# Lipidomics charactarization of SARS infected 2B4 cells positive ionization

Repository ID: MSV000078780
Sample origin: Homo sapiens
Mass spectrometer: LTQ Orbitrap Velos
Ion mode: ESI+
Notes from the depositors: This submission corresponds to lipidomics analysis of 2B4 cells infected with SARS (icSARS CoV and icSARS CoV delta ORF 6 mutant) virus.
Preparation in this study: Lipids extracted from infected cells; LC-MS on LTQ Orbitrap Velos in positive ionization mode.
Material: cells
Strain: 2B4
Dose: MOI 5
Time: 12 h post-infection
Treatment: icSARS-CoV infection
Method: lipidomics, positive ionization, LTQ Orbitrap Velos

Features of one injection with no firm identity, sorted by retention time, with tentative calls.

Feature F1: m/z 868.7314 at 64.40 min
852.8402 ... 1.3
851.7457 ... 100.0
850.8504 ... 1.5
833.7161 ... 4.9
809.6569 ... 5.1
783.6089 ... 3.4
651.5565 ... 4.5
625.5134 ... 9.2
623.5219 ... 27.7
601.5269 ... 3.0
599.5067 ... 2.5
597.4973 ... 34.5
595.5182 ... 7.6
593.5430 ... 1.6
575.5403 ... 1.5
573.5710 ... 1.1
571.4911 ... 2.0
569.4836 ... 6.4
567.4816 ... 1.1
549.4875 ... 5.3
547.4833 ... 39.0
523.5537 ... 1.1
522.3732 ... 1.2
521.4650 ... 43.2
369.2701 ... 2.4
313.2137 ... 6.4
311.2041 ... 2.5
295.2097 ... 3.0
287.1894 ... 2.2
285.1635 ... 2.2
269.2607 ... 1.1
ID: Tentative composition C55H98NO6+.

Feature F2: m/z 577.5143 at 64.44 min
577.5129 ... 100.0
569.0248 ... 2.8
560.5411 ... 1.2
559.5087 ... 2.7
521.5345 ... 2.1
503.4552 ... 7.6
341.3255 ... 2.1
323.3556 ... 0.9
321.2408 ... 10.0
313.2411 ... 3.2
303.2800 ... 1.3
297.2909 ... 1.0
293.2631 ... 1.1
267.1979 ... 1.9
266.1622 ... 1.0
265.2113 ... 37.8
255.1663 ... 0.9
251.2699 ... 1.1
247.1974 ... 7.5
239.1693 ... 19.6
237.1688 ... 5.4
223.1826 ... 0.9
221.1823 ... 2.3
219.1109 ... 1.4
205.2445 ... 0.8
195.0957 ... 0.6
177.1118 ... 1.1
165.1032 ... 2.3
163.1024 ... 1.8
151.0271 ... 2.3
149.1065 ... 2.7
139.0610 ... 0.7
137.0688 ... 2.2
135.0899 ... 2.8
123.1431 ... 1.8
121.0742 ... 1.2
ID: Ion formula C37H69O4+; adduct and structure open. A better scan would help confirm this.

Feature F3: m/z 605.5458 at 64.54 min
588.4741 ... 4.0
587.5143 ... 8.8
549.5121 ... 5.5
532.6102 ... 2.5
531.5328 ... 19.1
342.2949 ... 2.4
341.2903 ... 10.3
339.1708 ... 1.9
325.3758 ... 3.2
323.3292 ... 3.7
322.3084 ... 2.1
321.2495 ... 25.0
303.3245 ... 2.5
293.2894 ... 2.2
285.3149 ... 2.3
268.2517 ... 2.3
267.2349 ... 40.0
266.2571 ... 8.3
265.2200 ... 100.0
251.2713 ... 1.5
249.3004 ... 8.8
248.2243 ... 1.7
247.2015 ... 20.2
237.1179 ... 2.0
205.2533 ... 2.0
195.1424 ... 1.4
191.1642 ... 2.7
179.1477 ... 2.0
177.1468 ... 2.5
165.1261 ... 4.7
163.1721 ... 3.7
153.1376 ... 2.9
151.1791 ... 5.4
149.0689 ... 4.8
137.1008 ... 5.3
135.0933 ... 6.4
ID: Tentative composition C39H73O4+. A better scan would help confirm this.

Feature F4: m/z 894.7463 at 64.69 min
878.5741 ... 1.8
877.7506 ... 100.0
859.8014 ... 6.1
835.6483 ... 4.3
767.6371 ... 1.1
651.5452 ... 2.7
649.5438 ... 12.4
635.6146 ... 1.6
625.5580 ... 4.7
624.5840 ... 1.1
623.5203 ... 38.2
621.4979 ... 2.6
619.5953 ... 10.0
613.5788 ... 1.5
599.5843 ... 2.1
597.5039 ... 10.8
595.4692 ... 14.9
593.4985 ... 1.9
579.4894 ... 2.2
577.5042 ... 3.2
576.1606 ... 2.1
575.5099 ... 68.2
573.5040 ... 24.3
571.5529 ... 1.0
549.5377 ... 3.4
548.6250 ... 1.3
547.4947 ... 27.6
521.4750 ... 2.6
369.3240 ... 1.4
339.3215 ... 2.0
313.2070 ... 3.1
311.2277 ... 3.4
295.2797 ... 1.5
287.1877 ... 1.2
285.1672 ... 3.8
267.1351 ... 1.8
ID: Tentative composition C57H100NO6+. Likely class: Glycerolipids. Confidence 0.77.
Assigned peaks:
573.5040 C34H69O6+
595.4692 C39H63O4+
597.5039 C36H69O6+
623.5203 C38H71O6+

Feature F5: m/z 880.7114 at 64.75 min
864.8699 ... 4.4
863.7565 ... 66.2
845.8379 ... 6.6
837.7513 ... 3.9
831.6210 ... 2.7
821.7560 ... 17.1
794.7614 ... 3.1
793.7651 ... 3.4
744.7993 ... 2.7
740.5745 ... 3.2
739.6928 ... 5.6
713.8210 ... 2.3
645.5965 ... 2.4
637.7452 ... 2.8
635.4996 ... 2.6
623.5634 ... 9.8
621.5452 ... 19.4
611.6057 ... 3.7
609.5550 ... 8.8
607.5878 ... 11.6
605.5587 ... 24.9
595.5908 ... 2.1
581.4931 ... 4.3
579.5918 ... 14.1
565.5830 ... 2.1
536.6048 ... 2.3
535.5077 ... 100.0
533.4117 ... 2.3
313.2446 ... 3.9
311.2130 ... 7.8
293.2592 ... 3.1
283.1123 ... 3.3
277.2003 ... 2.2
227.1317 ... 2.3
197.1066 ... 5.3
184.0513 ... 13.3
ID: Tentatively the lipid PC O-44:4 (C52H98NO7P, [M+H]+). A better scan would help confirm this. Confidence 0.67.
Assigned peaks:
535.5077 C38H65N+•
605.5587 C36H78O4P+
609.5550 C42H73O2+
739.6928 C50H91O3+ (loss of C2H8NO4P)

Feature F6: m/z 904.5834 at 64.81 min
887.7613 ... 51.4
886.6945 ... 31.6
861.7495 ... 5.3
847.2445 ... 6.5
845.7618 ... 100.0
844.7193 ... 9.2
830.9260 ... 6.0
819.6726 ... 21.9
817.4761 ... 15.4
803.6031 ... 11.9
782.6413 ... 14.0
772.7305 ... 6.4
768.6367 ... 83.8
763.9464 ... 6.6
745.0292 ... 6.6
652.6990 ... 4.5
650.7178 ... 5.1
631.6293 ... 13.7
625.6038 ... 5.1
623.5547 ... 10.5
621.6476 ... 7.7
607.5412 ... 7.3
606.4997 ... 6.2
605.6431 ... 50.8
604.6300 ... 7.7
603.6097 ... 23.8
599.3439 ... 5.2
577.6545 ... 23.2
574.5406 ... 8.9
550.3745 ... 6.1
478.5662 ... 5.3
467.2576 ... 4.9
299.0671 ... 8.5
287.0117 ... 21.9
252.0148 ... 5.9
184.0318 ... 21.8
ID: Tentative composition C47H87NO13P+. A better scan would help confirm this.

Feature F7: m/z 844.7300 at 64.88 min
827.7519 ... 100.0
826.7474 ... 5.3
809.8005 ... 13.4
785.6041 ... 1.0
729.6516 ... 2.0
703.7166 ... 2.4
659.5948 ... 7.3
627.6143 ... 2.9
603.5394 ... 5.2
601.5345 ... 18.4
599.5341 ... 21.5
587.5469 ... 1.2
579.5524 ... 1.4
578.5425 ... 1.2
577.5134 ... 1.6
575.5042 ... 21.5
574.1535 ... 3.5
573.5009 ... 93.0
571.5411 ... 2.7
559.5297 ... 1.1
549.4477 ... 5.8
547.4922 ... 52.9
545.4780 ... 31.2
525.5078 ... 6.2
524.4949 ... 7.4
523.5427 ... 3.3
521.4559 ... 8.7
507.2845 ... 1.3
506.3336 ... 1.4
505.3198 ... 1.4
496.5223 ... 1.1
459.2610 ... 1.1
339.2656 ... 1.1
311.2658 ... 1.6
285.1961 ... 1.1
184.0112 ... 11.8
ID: Tentative composition C53H98NO6+. A better scan would help confirm this.

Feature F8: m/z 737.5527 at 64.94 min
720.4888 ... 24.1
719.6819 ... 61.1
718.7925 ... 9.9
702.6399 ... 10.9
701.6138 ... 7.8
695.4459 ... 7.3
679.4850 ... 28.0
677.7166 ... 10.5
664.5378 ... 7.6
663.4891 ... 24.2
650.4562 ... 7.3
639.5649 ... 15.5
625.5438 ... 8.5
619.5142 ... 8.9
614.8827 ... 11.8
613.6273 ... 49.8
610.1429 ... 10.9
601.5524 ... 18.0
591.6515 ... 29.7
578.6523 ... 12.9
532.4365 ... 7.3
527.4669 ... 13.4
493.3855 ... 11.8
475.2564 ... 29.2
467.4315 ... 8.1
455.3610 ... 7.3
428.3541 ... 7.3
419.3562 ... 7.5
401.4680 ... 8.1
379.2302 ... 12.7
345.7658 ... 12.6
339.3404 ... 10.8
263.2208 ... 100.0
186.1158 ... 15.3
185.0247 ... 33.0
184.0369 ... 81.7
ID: Tentative composition C42H78N2O6P+. A better scan would help confirm this.

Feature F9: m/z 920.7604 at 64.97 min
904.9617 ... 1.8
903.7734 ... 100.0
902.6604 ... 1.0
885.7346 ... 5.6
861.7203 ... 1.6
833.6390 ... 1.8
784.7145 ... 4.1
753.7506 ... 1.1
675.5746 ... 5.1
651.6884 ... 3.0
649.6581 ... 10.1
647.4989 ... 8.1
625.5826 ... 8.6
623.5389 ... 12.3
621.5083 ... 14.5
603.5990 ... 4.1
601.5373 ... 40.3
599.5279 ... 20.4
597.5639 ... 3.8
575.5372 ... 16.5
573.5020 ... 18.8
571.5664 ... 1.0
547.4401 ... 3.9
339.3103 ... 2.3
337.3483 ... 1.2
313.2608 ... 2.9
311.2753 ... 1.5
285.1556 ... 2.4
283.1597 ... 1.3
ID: Tentative composition C59H102NO6+. A better scan would help confirm this.

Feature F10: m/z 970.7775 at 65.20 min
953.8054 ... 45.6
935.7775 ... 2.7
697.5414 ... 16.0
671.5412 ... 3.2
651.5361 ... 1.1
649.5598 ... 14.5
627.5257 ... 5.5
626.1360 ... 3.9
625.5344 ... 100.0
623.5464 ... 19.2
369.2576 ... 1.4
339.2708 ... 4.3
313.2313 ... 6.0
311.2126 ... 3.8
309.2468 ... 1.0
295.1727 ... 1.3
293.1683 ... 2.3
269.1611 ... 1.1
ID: Tentative composition C63H104NO6+.
Assigned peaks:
625.5344 C38H73O6+
649.5598 C40H75NO5+•

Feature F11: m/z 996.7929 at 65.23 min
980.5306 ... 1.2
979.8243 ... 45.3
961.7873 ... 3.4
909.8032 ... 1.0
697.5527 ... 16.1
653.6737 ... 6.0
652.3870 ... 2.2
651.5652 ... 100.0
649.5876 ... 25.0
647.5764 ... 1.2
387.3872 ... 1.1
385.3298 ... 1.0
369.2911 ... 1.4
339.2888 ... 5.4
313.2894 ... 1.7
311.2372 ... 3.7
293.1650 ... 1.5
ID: Tentative composition C65H106NO6+. Confidence 0.54.
Assigned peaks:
649.5876 C45H77O2+
651.5652 C44H75O3+
697.5527 C48H73O3+

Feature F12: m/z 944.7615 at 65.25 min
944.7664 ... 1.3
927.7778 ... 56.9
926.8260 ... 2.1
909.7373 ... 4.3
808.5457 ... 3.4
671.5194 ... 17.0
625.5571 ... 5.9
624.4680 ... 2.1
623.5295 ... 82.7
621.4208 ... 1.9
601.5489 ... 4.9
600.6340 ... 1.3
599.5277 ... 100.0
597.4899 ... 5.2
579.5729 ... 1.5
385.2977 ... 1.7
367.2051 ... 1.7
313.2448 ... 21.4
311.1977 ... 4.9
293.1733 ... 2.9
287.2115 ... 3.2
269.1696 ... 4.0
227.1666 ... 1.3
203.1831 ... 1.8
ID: Ion formula C61H102NO6+; adduct and structure open. A better scan would help confirm this.

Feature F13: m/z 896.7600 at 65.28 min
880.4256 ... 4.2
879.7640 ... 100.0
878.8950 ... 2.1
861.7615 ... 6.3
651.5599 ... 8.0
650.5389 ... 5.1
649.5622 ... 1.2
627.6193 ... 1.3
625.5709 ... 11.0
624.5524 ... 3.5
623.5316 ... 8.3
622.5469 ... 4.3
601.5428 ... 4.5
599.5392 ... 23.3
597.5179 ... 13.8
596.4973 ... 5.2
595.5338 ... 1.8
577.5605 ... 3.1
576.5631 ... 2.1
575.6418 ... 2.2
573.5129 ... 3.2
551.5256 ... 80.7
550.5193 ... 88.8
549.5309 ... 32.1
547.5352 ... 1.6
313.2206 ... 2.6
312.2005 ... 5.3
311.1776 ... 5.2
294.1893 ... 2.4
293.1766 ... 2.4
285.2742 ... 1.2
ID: Tentative composition C57H102NO6+. A better scan would help confirm this. Confidence 0.63.
Assigned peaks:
311.1776 C24H23+
597.5179 C40H69O3+
625.5709 C39H77O5+
879.7640 C57H101NO5+•

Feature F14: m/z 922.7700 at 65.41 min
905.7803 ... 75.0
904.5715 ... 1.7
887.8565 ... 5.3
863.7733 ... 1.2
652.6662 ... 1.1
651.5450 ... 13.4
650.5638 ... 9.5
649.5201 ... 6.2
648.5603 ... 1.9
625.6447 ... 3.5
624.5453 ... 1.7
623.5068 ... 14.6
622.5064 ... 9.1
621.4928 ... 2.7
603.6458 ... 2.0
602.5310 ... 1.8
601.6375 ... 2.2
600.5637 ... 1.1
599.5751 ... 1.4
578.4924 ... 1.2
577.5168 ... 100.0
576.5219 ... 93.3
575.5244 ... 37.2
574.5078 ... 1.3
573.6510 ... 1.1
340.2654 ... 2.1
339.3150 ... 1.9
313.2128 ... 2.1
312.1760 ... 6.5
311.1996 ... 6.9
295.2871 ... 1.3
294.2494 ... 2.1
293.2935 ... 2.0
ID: Tentative composition C59H102NO6+. What was isolated is the M+2 isotope of that ion. Confidence 0.72.

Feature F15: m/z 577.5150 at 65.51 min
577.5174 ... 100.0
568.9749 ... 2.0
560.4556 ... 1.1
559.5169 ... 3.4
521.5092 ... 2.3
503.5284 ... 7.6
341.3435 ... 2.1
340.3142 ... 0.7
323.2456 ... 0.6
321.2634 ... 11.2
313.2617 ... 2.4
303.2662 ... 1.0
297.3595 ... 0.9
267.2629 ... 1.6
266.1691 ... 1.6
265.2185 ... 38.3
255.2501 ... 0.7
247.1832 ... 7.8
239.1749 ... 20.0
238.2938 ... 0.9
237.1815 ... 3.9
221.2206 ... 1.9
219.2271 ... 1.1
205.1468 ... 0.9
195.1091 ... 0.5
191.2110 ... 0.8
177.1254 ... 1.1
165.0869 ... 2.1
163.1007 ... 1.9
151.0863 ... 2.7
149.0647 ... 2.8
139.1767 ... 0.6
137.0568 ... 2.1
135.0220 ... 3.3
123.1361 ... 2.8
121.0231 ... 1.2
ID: Tentative composition C37H69O4+. A better scan would help confirm this.
